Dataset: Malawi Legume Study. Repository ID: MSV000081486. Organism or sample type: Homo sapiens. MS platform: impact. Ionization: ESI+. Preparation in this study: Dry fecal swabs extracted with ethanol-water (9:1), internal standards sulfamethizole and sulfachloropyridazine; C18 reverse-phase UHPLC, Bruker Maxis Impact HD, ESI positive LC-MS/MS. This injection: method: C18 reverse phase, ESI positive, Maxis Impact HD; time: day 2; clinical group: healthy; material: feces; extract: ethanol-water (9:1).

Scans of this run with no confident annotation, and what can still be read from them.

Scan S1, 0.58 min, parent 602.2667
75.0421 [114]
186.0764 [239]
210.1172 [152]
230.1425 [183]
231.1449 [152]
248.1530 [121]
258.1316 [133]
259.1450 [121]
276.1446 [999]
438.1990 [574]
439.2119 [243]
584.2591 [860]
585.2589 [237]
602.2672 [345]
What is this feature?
C24H44NO16+; most likely C24H43NO16 as [M+H]+. No structure assigned. This scan alone may not settle the call. (p = 0.90).
Peak assignments: 186.0764 = C8H12NO4+ | 276.1446 = C12H22NO6+ | 438.1990 = C18H32NO11+ loss of C6H12O5 | 584.2591 = C24H42NO15+ loss of H2O | 602.2672 = C24H44NO16+ (precursor)

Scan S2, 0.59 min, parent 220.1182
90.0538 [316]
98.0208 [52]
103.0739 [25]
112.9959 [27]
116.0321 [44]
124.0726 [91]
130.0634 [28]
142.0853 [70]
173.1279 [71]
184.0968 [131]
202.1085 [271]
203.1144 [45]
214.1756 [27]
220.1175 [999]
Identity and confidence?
[M+H]+ of C9H17NO5, probably pantothenic acid, CC(C)(CO)C(O)C(=O)NCCC(=O)O. Likely class: Organooxygen compounds. (p = 0.88).
Peak assignments: 90.0538 = C3H8NO2+ loss of C6H10O3 | 142.0853 = C7H12NO2+ loss of C2H6O3 | 184.0968 = C9H14NO3+ loss of 2 H2O | 202.1085 = C9H16NO4+ loss of H2O | 220.1175 = C9H18NO5+ (precursor)
Structure candidates for C9H17NO5 [M+H]+, most likely first: pantothenic acid, CC(C)(CO)C(O)C(=O)NCCC(=O)O (88%) | not listed (12%)

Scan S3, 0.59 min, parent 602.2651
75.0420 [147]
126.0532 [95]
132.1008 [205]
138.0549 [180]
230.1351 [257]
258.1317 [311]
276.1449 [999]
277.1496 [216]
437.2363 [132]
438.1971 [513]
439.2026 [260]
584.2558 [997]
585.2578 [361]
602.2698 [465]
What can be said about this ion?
C24H44NO16+; most likely C24H43NO16 as [M+H]+. No structure assigned. This scan alone may not settle the call. (p = 0.90).
Peak assignments: 132.1008 = C6H14NO2+ | 138.0549 = C7H8NO2+ | 258.1317 = C12H20NO5+ | 276.1449 = C12H22NO6+ | 437.2363 = C20H37O10+ loss of C4H7NO6 | 438.1971 = C18H32NO11+ loss of C6H12O5 | 584.2558 = C24H42NO15+ loss of H2O | 602.2698 = C24H44NO16+ (precursor)

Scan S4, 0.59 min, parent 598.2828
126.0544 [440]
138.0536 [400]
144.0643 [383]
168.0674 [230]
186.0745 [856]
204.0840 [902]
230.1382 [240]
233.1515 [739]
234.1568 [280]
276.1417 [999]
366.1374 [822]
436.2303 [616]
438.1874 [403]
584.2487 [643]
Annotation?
C24H44N3O14+; most likely C24H43N3O14 as [M+H]+. No structure assigned. Likely class: Organooxygen compounds. (p = 0.89).
Peak assignments: 126.0544 = C6H8NO2+ | 144.0643 = C6H10NO3+ | 230.1382 = C11H20NO4+ | 233.1515 = C10H21N2O4+ | 436.2303 = C18H34N3O9+ loss of C6H10O5
Structure candidates for C24H43N3O14 [M+H]+, most likely first: CCC(C)C(NC(=O)C(N)C(C)OC1OC(CO)C(O)C(OC2OC(CO)C(O)C(O)C2O)C1NC(C)=O)C(=O)O (in silico) (11%) | CC(=O)NC1C(OC(C)C(N)C(=O)NC(CC(C)C)C(=O)O)OC(CO)C(O)C1OC1OC(CO)C(O)C(O)C1O (in silico) (4%) | not listed (85%)

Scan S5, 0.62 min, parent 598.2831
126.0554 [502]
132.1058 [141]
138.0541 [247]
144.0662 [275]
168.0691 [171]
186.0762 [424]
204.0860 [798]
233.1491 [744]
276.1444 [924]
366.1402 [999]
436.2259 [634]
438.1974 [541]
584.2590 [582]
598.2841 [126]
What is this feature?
C24H44N3O14+; most likely C24H43N3O14 as [M+H]+. No structure assigned. Likely class: Organooxygen compounds. This scan alone may not settle the call. (p = 0.91).
Peak assignments: 126.0554 = C6H8NO2+ | 138.0541 = C7H8NO2+ | 144.0662 = C6H10NO3+ | 186.0762 = C8H12NO4+ | 204.0860 = C8H14NO5+ | 233.1491 = C10H21N2O4+ | 276.1444 = C12H22NO6+ | 366.1402 = C14H24NO10+ | 436.2259 = C18H34N3O9+ loss of C6H10O5 | 438.1974 = C18H32NO11+ loss of C6H12N2O3 | 598.2841 = C24H44N3O14+ (precursor)
Structure candidates for C24H43N3O14 [M+H]+, most likely first: CCC(C)C(NC(=O)C(N)C(C)OC1OC(CO)C(O)C(OC2OC(CO)C(O)C(O)C2O)C1NC(C)=O)C(=O)O (in silico) (10%) | CC(=O)NC1C(OC(C)C(N)C(=O)NC(CC(C)C)C(=O)O)OC(CO)C(O)C1OC1OC(CO)C(O)C(O)C1O (in silico) (3%) | not listed (87%)

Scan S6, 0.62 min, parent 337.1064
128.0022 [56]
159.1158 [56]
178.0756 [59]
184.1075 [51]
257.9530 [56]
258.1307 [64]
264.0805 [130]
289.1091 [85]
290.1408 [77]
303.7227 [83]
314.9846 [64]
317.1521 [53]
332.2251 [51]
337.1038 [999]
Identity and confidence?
Tentative composition C18H18NaO5+. Another ion of the same compound would help confirm this.

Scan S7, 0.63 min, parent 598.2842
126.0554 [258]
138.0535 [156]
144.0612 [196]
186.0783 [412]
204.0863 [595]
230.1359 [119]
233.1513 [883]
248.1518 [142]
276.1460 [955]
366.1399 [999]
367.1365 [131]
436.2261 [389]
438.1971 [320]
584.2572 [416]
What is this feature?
C24H44N3O14+; most likely C24H43N3O14 as [M+H]+. No structure assigned. Likely class: Organooxygen compounds. This scan alone may not settle the call. (p = 0.91).
Peak assignments: 126.0554 = C6H8NO2+ | 204.0863 = C8H14NO5+ | 233.1513 = C10H21N2O4+ | 276.1460 = C12H22NO6+ | 366.1399 = C14H24NO10+ | 367.1365 = C13H23N2O10+ | 436.2261 = C18H34N3O9+ loss of C6H10O5 | 438.1971 = C18H32NO11+ loss of C6H12N2O3
Structure candidates for C24H43N3O14 [M+H]+, most likely first: CCC(C)C(NC(=O)C(N)C(C)OC1OC(CO)C(O)C(OC2OC(CO)C(O)C(O)C2O)C1NC(C)=O)C(=O)O (in silico) (10%) | CC(=O)NC1C(OC(C)C(N)C(=O)NC(CC(C)C)C(=O)O)OC(CO)C(O)C1OC1OC(CO)C(O)C(O)C1O (in silico) (3%) | not listed (87%)

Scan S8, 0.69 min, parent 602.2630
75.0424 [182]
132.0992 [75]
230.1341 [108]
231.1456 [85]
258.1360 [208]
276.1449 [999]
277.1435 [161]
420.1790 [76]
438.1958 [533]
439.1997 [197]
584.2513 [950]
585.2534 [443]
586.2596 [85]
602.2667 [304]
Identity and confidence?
C24H44NO16+; most likely C24H43NO16 as [M+H]+. No structure assigned. This scan alone may not settle the call. (p = 0.90).
Peak assignments: 276.1449 = C12H22NO6+ | 277.1435 = C16H21O4+ | 438.1958 = C18H32NO11+ loss of C6H12O5 | 584.2513 = C24H42NO15+ loss of H2O | 602.2667 = C24H44NO16+ (precursor)

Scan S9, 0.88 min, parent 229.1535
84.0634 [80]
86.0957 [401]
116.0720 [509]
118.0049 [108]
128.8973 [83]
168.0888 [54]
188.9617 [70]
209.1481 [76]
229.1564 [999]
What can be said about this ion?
C11H21N2O3+; most likely C11H20N2O3 as [M+H]+. No structure assigned. Likely class: Carboxylic acids and derivatives. This scan alone may not settle the call. (p = 0.88).
Peak assignments: 86.0957 = C5H12N+ loss of C6H9NO3 | 116.0720 = C5H10NO2+ loss of C6H11NO | 229.1564 = C11H21N2O3+ (precursor)
Structure candidates for C11H20N2O3 [M+H]+, most likely first: H-Ile-Pro-OH, CCC(C)C(N)C(=O)N1CCCC1C(=O)O (15%) | Leucylproline, CC(C)CC(N)C(=O)N1CCCC1C(=O)O (12%) | not listed (73%)

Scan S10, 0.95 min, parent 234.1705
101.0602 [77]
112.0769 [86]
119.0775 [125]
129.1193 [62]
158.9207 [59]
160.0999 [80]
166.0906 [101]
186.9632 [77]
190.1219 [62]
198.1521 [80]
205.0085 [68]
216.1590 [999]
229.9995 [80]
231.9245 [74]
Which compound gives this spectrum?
C11H24NO4+; most likely C11H23NO4 as [M+H]+. No structure assigned. (p = 0.75).
Peak assignments: 101.0602 = C5H9O2+ loss of C6H15NO2 | 112.0769 = C6H10NO+ loss of C5H14O3 | 216.1590 = C11H22NO3+ loss of H2O
Structure candidates for C11H23NO4 [M+H]+, most likely first: Sinbaglustat, CCCCCN1CC(O)C(O)C(O)C1CO (39%) | 2-(hydroxymethyl)-2-pentylpiperidine-3,4,5-triol, CCCCCC1(CO)NCC(O)C(O)C1O (5%) | not listed (56%)

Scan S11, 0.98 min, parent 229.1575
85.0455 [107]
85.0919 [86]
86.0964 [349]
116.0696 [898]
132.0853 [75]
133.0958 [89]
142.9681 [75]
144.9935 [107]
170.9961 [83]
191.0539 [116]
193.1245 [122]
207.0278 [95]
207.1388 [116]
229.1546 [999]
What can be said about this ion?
Unknown.

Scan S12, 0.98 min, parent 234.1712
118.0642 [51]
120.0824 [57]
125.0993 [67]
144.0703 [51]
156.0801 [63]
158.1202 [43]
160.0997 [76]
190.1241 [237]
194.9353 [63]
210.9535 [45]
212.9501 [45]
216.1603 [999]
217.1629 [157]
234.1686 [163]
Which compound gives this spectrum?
Tentative composition C11H24NO4+. (p = 0.65).
Peak assignments: 118.0642 = C8H8N+ loss of C3H16O4 | 216.1603 = C11H22NO3+ loss of H2O | 234.1686 = C11H24NO4+ (precursor)
Structure candidates for C11H23NO4 [M+H]+, most likely first: Sinbaglustat, CCCCCN1CC(O)C(O)C(O)C1CO (49%) | not listed (51%)

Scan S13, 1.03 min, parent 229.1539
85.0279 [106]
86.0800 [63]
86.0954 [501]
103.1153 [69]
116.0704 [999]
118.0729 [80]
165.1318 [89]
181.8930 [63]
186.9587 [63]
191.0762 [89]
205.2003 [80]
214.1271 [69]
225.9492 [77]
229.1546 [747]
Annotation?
C11H21N2O3+; most likely C11H20N2O3 as [M+H]+. No structure assigned. Likely class: Carboxylic acids and derivatives. This scan alone may not settle the call. (p = 0.91).
Peak assignments: 85.0279 = C4H5O2+ loss of C7H16N2O | 86.0954 = C5H12N+ loss of C6H9NO3 | 116.0704 = C5H10NO2+ loss of C6H11NO | 229.1546 = C11H21N2O3+ (precursor)
Structure candidates for C11H20N2O3 [M+H]+, most likely first: Leucylproline, CC(C)CC(N)C(=O)N1CCCC1C(=O)O (32%) | H-Ile-Pro-OH, CCC(C)C(N)C(=O)N1CCCC1C(=O)O (13%) | not listed (55%)

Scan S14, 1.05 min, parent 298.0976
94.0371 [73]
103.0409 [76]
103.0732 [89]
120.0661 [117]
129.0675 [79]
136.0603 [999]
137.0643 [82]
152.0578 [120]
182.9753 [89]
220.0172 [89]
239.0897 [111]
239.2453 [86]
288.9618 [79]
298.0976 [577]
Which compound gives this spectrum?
C11H16N5O3S+; most likely C11H15N5O3S as [M+H]+. No structure assigned. This scan alone may not settle the call. (p = 0.77).
Peak assignments: 120.0661 = C4H10NO3+ loss of C7H6N4S | 220.0172 = C9H6N3O2S+ loss of C2H10N2O | 298.0976 = C11H16N5O3S+ (precursor)
Structure candidates for C11H15N5O3S [M+H]+, most likely first: 5'-methylthioadenosine, CSCC1OC(n2cnc3c(N)ncnc32)C(O)C1O (21%) | CSC1C(O)C(CO)OC1n1cnc2c(N)ncnc21 (6%) | not listed (73%)

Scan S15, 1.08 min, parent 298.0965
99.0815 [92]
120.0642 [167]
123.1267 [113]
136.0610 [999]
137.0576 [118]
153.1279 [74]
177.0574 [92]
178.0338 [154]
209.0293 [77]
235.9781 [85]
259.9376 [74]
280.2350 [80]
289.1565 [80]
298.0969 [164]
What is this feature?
C11H16N5O3S+; most likely C11H15N5O3S as [M+H]+. No structure assigned. This scan alone may not settle the call. (p = 0.92).
Peak assignments: 99.0815 = C6H11O+ loss of C5H5N5O2S | 136.0610 = C5H6N5+ loss of C6H10O3S | 177.0574 = C7H13O3S+ loss of C4H3N5 | 298.0969 = C11H16N5O3S+ (precursor)

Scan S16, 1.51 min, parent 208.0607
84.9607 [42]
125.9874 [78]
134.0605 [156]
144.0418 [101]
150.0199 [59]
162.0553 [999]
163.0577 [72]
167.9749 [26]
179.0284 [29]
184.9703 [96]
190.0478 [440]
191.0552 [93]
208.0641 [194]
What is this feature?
C10H10NO4+; most likely C10H9NO4 as [M+H]+. No structure assigned. This scan alone may not settle the call. (p = 0.92).
Peak assignments: 134.0605 = C8H8NO+ loss of C2H2O3 | 150.0199 = C7H4NO3+ loss of C3H6O | 162.0553 = C9H8NO2+ loss of CH2O2

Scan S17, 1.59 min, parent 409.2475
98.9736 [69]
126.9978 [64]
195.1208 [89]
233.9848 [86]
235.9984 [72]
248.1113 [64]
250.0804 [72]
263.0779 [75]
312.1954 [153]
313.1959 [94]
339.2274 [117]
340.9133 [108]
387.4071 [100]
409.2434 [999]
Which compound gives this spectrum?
Tentative composition C20H33N4O5+. This scan alone may not settle the call.

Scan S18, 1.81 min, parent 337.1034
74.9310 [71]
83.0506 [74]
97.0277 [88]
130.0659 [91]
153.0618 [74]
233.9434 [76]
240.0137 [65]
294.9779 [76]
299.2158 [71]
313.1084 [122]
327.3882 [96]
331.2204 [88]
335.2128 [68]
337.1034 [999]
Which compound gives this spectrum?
Composition C18H18NaO5+; not identified further. Another ion of the same compound would help confirm this.

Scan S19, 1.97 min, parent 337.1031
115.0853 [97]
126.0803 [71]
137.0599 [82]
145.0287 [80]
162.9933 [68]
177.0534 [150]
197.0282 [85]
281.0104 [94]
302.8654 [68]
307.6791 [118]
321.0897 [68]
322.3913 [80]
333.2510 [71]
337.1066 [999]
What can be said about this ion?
Tentative composition C18H18NaO5+. Another ion of the same compound would help confirm this.

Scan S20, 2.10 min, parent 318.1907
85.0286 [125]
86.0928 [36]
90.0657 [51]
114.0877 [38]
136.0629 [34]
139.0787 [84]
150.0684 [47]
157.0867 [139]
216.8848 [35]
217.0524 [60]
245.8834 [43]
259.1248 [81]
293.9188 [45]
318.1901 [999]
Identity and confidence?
Tentative composition C15H28NO6+.

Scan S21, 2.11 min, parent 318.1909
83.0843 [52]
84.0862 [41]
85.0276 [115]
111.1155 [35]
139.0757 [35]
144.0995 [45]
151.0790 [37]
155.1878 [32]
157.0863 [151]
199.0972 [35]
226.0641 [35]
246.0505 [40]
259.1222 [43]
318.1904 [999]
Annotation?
Tentative composition C15H28NO6+.

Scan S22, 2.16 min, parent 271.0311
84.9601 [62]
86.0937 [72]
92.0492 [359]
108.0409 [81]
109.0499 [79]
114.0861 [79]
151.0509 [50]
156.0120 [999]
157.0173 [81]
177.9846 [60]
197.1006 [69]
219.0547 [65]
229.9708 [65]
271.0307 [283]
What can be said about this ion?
[M+H]+ of C9H10N4O2S2; best candidate, uncertain: sulfamethizole, Cc1nnc(NS(=O)(=O)c2ccc(N)cc2)s1. Likely class: Benzene and substituted derivatives. This scan alone may not settle the call. (p = 0.62).
Peak assignments: 92.0492 = C6H6N+ loss of C3H5N3O2S2 | 109.0499 = C4H5N4+ loss of C5H6O2S2 | 151.0509 = C7H7N2O2+ loss of C2H4N2S2 | 156.0120 = C6H6NO2S+ loss of C3H5N3S | 271.0307 = C9H11N4O2S2+ (precursor)
Structure candidates for C9H10N4O2S2 [M+H]+, most likely first: sulfamethizole, Cc1nnc(NS(=O)(=O)c2ccc(N)cc2)s1 (62%) | not listed (38%)

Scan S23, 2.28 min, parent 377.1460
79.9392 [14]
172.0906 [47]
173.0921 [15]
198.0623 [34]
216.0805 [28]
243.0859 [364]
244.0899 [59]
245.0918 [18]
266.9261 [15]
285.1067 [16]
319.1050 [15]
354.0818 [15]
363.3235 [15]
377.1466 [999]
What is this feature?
[M+H]+ of C17H20N4O6; best candidate, uncertain: Riboflavin, Cc1cc2nc3c(=O)[nH]c(=O)nc-3n(CC(O)C(O)C(O)CO)c2cc1C. Likely class: Pteridines and derivatives. (p = 0.56).
Peak assignments: 216.0805 = C16H10N+ loss of CH11N3O6 | 285.1067 = C12H17N2O6+ loss of C5H4N2 | 319.1050 = C14H15N4O5+ loss of C3H6O | 377.1466 = C17H21N4O6+ (precursor)
Structure candidates for C17H20N4O6 [M+H]+, most likely first: Riboflavin, Cc1cc2nc3c(=O)[nH]c(=O)nc-3n(CC(O)C(O)C(O)CO)c2cc1C (56%) | Cc1ccc2c(nc3c(=O)[nH]c(=O)nc-3n2CC(O)C(O)C(O)CO)c1C (10%) | not listed (34%)

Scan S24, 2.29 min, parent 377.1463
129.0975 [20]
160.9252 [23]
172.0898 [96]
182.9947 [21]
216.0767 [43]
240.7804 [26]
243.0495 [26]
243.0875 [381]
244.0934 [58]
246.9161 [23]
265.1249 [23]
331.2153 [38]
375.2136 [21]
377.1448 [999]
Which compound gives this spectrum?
[M+H]+ of C17H20N4O6; best candidate, uncertain: Riboflavin, Cc1cc2nc3c(=O)[nH]c(=O)nc-3n(CC(O)C(O)C(O)CO)c2cc1C. Likely class: Pteridines and derivatives. (p = 0.56).
Peak assignments: 216.0767 = C11H10N3O2+ loss of C6H11NO4 | 377.1448 = C17H21N4O6+ (precursor)
Structure candidates for C17H20N4O6 [M+H]+, most likely first: Riboflavin, Cc1cc2nc3c(=O)[nH]c(=O)nc-3n(CC(O)C(O)C(O)CO)c2cc1C (56%) | Cc1ccc2c(nc3c(=O)[nH]c(=O)nc-3n2CC(O)C(O)C(O)CO)c1C (11%) | Cc1cc2nc3[nH]c(=O)n(CC(O)C(O)C(O)CO)c(=O)c3nc2cc1C (3%) | not listed (30%)

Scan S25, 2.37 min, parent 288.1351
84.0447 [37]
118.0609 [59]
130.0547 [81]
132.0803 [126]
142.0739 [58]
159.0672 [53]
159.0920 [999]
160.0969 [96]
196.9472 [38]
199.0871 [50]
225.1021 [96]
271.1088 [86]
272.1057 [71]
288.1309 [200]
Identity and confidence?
Tentative composition C15H18N3O3+. This scan alone may not settle the call. (p = 0.77).
Peak assignments: 118.0609 = C3H8N3O2+ loss of C12H10O | 132.0803 = C9H10N+ loss of C6H8N2O3 | 159.0920 = C10H11N2+ loss of C5H7NO3 | 199.0871 = C12H11N2O+ loss of C3H7NO2 | 225.1021 = C14H13N2O+ loss of CH5NO2 | 271.1088 = C15H15N2O3+ loss of NH3

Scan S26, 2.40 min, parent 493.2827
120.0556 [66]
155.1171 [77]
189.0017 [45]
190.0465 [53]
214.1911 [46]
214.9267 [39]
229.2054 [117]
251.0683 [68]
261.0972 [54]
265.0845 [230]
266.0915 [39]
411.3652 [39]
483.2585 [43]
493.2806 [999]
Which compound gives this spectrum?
[M+H]+ of C28H36N4O4; a weak lead is O=C1C2c3cc(ccc3OC2c2ccc(O)cc2)C2CC(O)=NCCCN1CCCCNCCCN2 or something close to it. This scan alone may not settle the call. (p = 0.50).
Peak assignments: 120.0556 = C6H6N3+ | 155.1171 = C8H15N2O+ | 214.1911 = C11H24N3O+ | 261.0972 = C12H13N4O3+ | 266.0915 = C15H12N3O2+ | 493.2806 = C28H37N4O4+ (precursor)
Structure candidates for C28H36N4O4 [M+H]+, most likely first: O=C1C2c3cc(ccc3OC2c2ccc(O)cc2)C2CC(O)=NCCCN1CCCCNCCCN2 (34%) | O=C1CC2NCCCNCCCCN(CCCN1)C(=O)C1c3c(cccc32)OC1c1ccc(O)cc1 (10%) | O=C1CC2NCCCNCCCCN(CCCN1)C(=O)C=Cc1ccc(O)c(c1)Oc1ccc2cc1 (5%) | not listed (51%)

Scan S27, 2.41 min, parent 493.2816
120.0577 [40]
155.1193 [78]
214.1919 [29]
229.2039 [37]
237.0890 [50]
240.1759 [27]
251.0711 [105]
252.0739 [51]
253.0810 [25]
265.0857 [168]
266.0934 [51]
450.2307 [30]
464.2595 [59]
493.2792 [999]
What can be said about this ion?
[M+H]+ of C28H36N4O4; a weak lead is O=C1C2c3cc(ccc3OC2c2ccc(O)cc2)C2CC(O)=NCCCN1CCCCNCCCN2 or something close to it. This scan alone may not settle the call. (p = 0.51).
Peak assignments: 214.1919 = C11H24N3O+ | 240.1759 = C17H22N+ | 251.0711 = C16H11O3+ | 265.0857 = C17H13O3+ | 266.0934 = C15H12N3O2+ | 493.2792 = C28H37N4O4+ (precursor)
Structure candidates for C28H36N4O4 [M+H]+, most likely first: O=C1C2c3cc(ccc3OC2c2ccc(O)cc2)C2CC(O)=NCCCN1CCCCNCCCN2 (34%) | O=C1CC2NCCCNCCCCN(CCCN1)C(=O)C1c3c(cccc32)OC1c1ccc(O)cc1 (10%) | O=C1CC2NCCCNCCCCN(CCCN1)C(=O)C=Cc1ccc(O)c(c1)Oc1ccc2cc1 (5%) | not listed (51%)

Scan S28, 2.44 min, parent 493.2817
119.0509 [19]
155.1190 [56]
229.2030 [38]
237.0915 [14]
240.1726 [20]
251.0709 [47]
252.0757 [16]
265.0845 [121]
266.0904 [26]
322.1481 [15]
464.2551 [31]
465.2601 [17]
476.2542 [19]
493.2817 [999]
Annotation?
[M+H]+ of C28H36N4O4; a weak lead is O=C1CC2NCCCNCCCCN(CCCN1)C(=O)C1c3c(cccc32)OC1c1ccc(O)cc1 or something close to it. (p = 0.51).
Peak assignments: 155.1190 = C8H15N2O+ | 229.2030 = C11H25N4O+ | 237.0915 = C16H13O2+ | 251.0709 = C16H11O3+ | 464.2551 = C27H34N3O4+ loss of CH3N | 476.2542 = C28H34N3O4+ loss of NH3 | 493.2817 = C28H37N4O4+ (precursor)
Structure candidates for C28H36N4O4 [M+H]+, most likely first: O=C1C2c3cc(ccc3OC2c2ccc(O)cc2)C2CC(O)=NCCCN1CCCCNCCCN2 (27%) | O=C1CC2NCCCNCCCCN(CCCN1)C(=O)C=Cc1ccc(O)c(c1)Oc1ccc2cc1 (15%) | O=C1CC2NCCCNCCCCN(CCCN1)C(=O)C1c3c(cccc32)OC1c1ccc(O)cc1 (14%) | not listed (44%)

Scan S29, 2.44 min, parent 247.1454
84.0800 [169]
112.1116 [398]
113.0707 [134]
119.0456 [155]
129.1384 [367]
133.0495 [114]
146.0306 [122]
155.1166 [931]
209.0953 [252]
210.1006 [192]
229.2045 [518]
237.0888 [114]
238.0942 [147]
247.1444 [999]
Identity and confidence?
Tentative composition C14H19N2O2+. This scan alone may not settle the call.
